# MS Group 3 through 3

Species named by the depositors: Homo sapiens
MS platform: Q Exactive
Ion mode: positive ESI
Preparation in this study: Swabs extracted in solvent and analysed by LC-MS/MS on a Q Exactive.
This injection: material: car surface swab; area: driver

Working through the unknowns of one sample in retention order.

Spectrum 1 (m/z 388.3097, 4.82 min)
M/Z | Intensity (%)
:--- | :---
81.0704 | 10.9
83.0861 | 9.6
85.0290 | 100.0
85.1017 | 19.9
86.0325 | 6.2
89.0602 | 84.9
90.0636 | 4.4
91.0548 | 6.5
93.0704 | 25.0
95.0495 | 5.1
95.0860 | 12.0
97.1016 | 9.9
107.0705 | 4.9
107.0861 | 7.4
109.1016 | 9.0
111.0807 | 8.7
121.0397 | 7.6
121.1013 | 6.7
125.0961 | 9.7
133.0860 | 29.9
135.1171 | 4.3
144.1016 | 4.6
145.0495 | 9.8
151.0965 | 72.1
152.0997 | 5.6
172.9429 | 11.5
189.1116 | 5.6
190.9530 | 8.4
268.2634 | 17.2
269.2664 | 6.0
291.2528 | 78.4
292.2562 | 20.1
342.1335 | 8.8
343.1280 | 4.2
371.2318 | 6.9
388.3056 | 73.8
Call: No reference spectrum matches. No confident formula. Fragments with one fitting formula: 121.1013 C9H13+, 111.0807 C7H11O+, 109.1016 C8H13+, 107.0861 C8H11+, 97.1016 C7H13+, 95.0860 C7H11+, 95.0495 C6H7O+, 93.0704 C7H9+, 91.0548 C7H7+, 89.0602 C4H9O2+, 85.1017 C6H13+, 85.0290 C4H5O2+, 83.0861 C6H11+, 81.0704 C6H9+. Often a marker: 89.0602 (polyethylene glycol unit); isomers are possible.

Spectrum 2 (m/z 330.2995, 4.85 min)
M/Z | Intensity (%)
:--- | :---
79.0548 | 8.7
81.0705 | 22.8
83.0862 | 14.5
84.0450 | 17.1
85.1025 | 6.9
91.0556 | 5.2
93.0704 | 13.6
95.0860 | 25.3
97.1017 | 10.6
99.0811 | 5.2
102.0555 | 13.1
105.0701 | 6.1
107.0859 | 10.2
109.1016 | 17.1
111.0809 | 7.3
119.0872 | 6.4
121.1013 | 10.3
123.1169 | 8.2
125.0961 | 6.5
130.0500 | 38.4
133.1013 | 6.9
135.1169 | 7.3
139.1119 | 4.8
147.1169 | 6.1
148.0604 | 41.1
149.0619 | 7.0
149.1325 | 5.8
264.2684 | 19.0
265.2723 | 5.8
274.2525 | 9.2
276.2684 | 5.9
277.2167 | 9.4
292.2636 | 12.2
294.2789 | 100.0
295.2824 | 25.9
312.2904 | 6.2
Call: C19H40NO3+; most likely C19H39NO3 as [M+H]+. No structure assigned. (p = 0.88).
Chance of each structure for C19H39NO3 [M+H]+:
- 5% Penaresidin A, CCC(C)C(O)CCCCCCCCCCC1NC(CO)C1O
- 3% CCC(C)CC(O)CCCCCCCCCC1NC(CO)C1O
- 92% other
Assigned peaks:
- 79.0548 C6H7+
- 81.0705 C6H9+
- 83.0862 C6H11+
- 84.0450 C4H6NO+
- 93.0704 C7H9+
- 95.0860 C7H11+
- 97.1017 C7H13+
- 99.0811 C6H11O+
- 102.0555 C4H8NO2+
- 105.0701 C8H9+
- 107.0859 C8H11+
- 109.1016 C8H13+
- 111.0809 C7H11O+
- 121.1013 C9H13+
- 123.1169 C9H15+
- 125.0961 C8H13O+
- 135.1169 C10H15+ (loss of C9H25NO3)
- 139.1119 C9H15O+ (loss of C10H25NO2)
- 147.1169 C11H15+ (loss of C8H25NO3)
- 149.1325 C11H17+ (loss of C8H23NO3)
- 264.2684 C18H34N+ (loss of CH6O3)
- 276.2684 C19H34N+ (loss of 3 H2O)
- 294.2789 C19H36NO+ (loss of 2 H2O)
- 312.2904 C19H38NO2+ (loss of H2O)

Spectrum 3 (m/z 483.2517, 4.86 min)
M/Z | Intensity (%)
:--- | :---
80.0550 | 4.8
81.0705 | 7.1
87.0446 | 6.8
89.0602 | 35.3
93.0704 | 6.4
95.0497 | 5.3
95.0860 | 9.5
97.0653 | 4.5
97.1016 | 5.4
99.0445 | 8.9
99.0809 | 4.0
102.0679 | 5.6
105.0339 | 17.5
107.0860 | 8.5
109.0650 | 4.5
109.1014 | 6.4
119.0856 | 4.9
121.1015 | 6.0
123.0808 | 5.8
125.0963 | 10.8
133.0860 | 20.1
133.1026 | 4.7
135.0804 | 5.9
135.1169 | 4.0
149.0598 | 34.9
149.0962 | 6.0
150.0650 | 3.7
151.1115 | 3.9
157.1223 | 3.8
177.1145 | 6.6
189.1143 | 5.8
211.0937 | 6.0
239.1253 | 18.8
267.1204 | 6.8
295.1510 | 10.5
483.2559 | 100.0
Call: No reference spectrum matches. No confident formula. Fragments with one fitting formula: 135.1169 C10H15+, 125.0963 C8H13O+, 123.0808 C8H11O+, 121.1015 C9H13+, 119.0856 C9H11+, 109.1014 C8H13+, 109.0650 C7H9O+, 107.0860 C8H11+, 99.0809 C6H11O+, 99.0445 C5H7O2+, 97.1016 C7H13+, 97.0653 C6H9O+, 95.0860 C7H11+, 95.0497 C6H7O+, 93.0704 C7H9+, 89.0602 C4H9O2+, 87.0446 C4H7O2+, 81.0705 C6H9+. Often a marker: 89.0602 (polyethylene glycol unit); isomers are possible.

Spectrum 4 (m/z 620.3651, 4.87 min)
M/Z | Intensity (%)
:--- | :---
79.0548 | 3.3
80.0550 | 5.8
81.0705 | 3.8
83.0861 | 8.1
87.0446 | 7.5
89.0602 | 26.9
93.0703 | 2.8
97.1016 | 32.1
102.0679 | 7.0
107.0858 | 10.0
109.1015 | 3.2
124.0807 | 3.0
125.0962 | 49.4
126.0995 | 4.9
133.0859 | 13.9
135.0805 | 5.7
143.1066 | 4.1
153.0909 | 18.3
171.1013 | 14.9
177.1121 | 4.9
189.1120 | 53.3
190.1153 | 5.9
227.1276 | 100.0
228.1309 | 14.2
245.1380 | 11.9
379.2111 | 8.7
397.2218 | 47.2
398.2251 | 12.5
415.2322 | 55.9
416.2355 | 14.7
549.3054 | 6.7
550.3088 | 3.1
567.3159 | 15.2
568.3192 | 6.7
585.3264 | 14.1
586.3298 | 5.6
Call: Ion formula probably C30H54NO12+.
Assigned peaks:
- 83.0861 C6H11+
- 87.0446 C4H7O2+
- 89.0602 C4H9O2+
- 97.1016 C7H13+
- 107.0858 C8H11+
- 125.0962 C8H13O+
- 135.0805 C9H11O+
- 143.1066 C8H15O2+
- 153.0909 C9H13O2+
- 171.1013 C9H15O3+
- 189.1120 C9H17O4+
- 227.1276 C12H19O4+
- 245.1380 C12H21O5+
- 397.2218 C21H33O7+
- 415.2322 C21H35O8+
- 549.3054 C30H45O9+ (loss of H9NO3)
- 567.3159 C30H47O10+ (loss of 2 H2O + NH3)
- 585.3264 C30H49O11+ (loss of H2O + NH3)

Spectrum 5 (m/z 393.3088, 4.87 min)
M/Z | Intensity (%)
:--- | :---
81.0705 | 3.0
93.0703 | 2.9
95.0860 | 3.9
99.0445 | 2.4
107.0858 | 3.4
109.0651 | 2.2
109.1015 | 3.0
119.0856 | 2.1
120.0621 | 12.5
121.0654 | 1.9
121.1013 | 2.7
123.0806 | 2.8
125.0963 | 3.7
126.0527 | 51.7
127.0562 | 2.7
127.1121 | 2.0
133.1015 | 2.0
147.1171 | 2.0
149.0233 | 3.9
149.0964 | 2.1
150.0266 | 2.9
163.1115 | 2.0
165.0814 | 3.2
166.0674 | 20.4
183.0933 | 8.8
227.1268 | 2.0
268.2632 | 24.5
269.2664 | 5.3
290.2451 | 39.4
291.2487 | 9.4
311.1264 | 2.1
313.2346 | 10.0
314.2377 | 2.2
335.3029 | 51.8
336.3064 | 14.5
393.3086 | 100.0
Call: [M+Na]+ of C21H42N2O3; a weak lead is Myristamidopropyl betaine, CCCCCCCCCCCCCC(=O)NCCC[N+](C)(C)CC(=O)[O-] or something close to it. Likely class: Carboxylic acids and derivatives. A better scan would help confirm this. (p = 0.69).
Chance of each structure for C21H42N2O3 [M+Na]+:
- 69% Myristamidopropyl betaine, CCCCCCCCCCCCCC(=O)NCCC[N+](C)(C)CC(=O)[O-]
- 31% other
Assigned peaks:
- 81.0705 C6H9+
- 93.0703 C7H9+
- 95.0860 C7H11+
- 99.0445 C5H7O2+
- 107.0858 C8H11+
- 109.0651 C7H9O+
- 109.1015 C8H13+
- 121.1013 C9H13+
- 123.0806 C8H11O+
- 125.0963 C8H13O+
- 126.0527 C4H9NNaO2+
- 149.0964 C10H13O+
- 268.2632 C17H34NO+ (loss of C4H8NNaO2)
- 290.2451 C17H33NNaO+ (loss of C4H9NO2)
- 335.3029 C19H40N2NaO+ (loss of C2H2O2)
- 393.3086 C21H42N2NaO3+ (precursor)

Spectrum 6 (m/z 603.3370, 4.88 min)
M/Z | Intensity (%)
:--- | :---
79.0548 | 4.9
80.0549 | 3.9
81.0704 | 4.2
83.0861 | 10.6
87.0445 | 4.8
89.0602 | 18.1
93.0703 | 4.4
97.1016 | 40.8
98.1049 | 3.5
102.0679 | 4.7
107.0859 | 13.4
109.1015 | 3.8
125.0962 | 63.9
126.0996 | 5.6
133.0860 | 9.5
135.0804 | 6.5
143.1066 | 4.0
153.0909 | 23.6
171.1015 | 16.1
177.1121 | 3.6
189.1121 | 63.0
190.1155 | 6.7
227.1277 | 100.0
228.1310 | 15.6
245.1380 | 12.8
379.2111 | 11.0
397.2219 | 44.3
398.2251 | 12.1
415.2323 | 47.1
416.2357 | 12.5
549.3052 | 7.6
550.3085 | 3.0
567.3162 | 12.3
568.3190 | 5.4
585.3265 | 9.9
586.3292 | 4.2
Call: Ion formula probably C30H51O12+.
Assigned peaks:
- 79.0548 C6H7+
- 81.0704 C6H9+
- 83.0861 C6H11+
- 87.0445 C4H7O2+
- 89.0602 C4H9O2+
- 93.0703 C7H9+
- 97.1016 C7H13+
- 107.0859 C8H11+
- 125.0962 C8H13O+
- 135.0804 C9H11O+
- 143.1066 C8H15O2+
- 153.0909 C9H13O2+
- 171.1015 C9H15O3+
- 189.1121 C9H17O4+
- 227.1277 C12H19O4+
- 245.1380 C12H21O5+
- 379.2111 C21H31O6+
- 397.2219 C21H33O7+
- 415.2323 C21H35O8+ (loss of C9H16O4)
- 549.3052 C30H45O9+ (loss of 3 H2O)
- 567.3162 C30H47O10+ (loss of 2 H2O)
- 585.3265 C30H49O11+ (loss of H2O)

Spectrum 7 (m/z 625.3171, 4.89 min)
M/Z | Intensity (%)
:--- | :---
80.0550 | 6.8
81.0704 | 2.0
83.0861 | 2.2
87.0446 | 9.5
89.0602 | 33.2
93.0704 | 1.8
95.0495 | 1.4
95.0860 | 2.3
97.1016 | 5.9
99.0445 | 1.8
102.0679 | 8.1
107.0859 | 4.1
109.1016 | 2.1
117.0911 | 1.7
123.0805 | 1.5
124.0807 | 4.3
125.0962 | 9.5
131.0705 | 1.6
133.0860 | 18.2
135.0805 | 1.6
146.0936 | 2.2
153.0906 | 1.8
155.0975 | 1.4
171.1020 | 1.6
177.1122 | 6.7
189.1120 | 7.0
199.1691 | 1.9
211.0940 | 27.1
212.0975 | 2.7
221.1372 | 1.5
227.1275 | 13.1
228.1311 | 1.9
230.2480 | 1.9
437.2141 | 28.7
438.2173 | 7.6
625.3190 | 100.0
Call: Ion formula probably C30H50NaO12+.
Assigned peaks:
- 81.0704 C6H9+
- 83.0861 C6H11+
- 87.0446 C4H7O2+
- 89.0602 C4H9O2+
- 93.0704 C7H9+
- 95.0495 C6H7O+
- 95.0860 C7H11+
- 97.1016 C7H13+
- 99.0445 C5H7O2+
- 107.0859 C8H11+
- 109.1016 C8H13+
- 117.0911 C6H13O2+
- 123.0805 C8H11O+
- 125.0962 C8H13O+
- 131.0705 C6H11O3+
- 135.0805 C9H11O+
- 153.0906 C9H13O2+
- 171.1020 C9H15O3+
- 189.1120 C9H17O4+
- 199.1691 C12H23O2+
- 211.0940 C9H16NaO4+
- 227.1275 C12H19O4+
- 437.2141 C21H34NaO8+ (loss of C9H16O4)
- 625.3190 C30H50NaO12+ (precursor)

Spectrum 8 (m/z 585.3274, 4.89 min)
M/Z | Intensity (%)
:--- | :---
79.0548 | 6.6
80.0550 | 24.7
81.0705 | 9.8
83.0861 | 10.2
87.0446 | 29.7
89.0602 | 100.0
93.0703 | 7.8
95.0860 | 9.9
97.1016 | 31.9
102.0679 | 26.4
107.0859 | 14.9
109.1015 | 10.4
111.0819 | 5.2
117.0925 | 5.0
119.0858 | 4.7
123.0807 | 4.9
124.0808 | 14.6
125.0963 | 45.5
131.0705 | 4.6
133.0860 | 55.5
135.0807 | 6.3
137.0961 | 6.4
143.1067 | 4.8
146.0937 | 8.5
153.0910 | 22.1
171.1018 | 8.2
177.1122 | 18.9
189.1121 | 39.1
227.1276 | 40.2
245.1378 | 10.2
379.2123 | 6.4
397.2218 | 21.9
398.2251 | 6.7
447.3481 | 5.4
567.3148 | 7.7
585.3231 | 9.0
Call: Ion formula probably C30H49O11+.
Assigned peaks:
- 79.0548 C6H7+
- 81.0705 C6H9+
- 83.0861 C6H11+
- 87.0446 C4H7O2+
- 89.0602 C4H9O2+
- 93.0703 C7H9+
- 95.0860 C7H11+
- 97.1016 C7H13+
- 107.0859 C8H11+
- 109.1015 C8H13+
- 119.0858 C9H11+
- 123.0807 C8H11O+
- 125.0963 C8H13O+
- 131.0705 C6H11O3+
- 135.0807 C9H11O+
- 137.0961 C9H13O+
- 143.1067 C8H15O2+
- 153.0910 C9H13O2+
- 171.1018 C9H15O3+
- 189.1121 C9H17O4+
- 227.1276 C12H19O4+
- 245.1378 C12H21O5+
- 379.2123 C21H31O6+
- 397.2218 C21H33O7+ (loss of C9H16O4)
- 567.3148 C30H47O10+ (loss of H2O)
- 585.3231 C30H49O11+ (precursor)
